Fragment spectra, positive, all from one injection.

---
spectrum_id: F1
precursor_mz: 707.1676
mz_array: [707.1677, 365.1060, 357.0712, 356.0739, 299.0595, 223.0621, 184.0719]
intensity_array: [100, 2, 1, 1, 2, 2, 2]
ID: Likely siloxane background ion. A better scan would help confirm this. Estimated probability 0.93. Retention 599 s.

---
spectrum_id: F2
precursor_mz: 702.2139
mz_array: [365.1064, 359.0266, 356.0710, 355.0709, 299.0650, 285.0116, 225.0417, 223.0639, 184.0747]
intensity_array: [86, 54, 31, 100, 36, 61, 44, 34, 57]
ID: Likely siloxane background ion. Estimated probability 0.95. Retention 600 s.

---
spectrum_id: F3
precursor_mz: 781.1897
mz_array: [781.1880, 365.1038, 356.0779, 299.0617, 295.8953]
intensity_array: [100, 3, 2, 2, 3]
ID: Likely siloxane background ion. A better scan would help confirm this. Estimated probability 0.93. Retention 627 s.

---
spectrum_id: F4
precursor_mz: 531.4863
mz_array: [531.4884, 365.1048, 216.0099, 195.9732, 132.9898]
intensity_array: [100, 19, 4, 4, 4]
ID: The ion is C32H64N2NaO2+. Another ion of the same compound would help confirm this. Retention 668 s.

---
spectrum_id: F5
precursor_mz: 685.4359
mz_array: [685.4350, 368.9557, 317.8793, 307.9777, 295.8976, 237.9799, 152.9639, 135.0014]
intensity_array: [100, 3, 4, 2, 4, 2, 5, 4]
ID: Best ion formula, uncertain: C42H63NaO4P+. Another ion of the same compound would help confirm this. Retention 705 s.

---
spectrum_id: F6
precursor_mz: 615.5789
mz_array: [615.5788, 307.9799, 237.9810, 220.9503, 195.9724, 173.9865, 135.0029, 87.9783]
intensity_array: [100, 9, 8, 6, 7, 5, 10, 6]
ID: Likely inorganic or metal-containing ion. A better scan would help confirm this. Estimated probability 0.78. Retention 707 s.

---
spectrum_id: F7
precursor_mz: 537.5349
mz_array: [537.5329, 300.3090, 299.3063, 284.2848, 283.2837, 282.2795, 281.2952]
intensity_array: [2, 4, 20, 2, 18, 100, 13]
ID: [M+H]+ of C34H68N2O2; a weak lead is N-[2-(hexadecanoylamino)ethyl]hexadecanamide, CCCCCCCCCCCCCCCC(=O)NCCNC(=O)CCCCCCCCCCCCCCC or something close to it. Estimated probability 0.68. Retention 717 s.
Annotated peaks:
  281.2952 C18H37N2+
  282.2795 C18H36NO+
  299.3063 C18H39N2O+
  537.5329 C34H69N2O2+ precursor
Chance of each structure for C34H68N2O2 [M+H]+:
  N-[2-(hexadecanoylamino)ethyl]hexadecanamide, CCCCCCCCCCCCCCCC(=O)NCCNC(=O)CCCCCCCCCCCCCCC, p=0.68
  something else, p=0.32

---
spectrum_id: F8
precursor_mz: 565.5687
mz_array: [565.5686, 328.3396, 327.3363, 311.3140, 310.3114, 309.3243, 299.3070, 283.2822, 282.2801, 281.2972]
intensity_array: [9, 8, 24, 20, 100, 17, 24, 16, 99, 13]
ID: Likely N-[2-(hexadecanoylamino)ethyl]octadecanamide, CCCCCCCCCCCCCCCCCC(=O)NCCNC(=O)CCCCCCCCCCCCCCC or a close isomer (C36H72N2O2, [M+H]+). A better scan would help confirm this. Estimated probability 0.73. Retention 786 s.
Annotated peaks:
  281.2972 C18H37N2+
  282.2801 C18H36NO+
  299.3070 C18H39N2O+
  310.3114 C20H40NO+
  565.5686 C36H73N2O2+ precursor
Chance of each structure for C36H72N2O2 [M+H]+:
  N-[2-(hexadecanoylamino)ethyl]octadecanamide, CCCCCCCCCCCCCCCCCC(=O)NCCNC(=O)CCCCCCCCCCCCCCC, p=0.73
  something else, p=0.27

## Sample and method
Source given for the study: food metagenome
Instrument: maXis
Extract: ethanol
Method: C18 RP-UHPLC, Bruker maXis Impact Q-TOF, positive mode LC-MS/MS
Material: food and beverage
Title: Global Foodomics dataset 3500
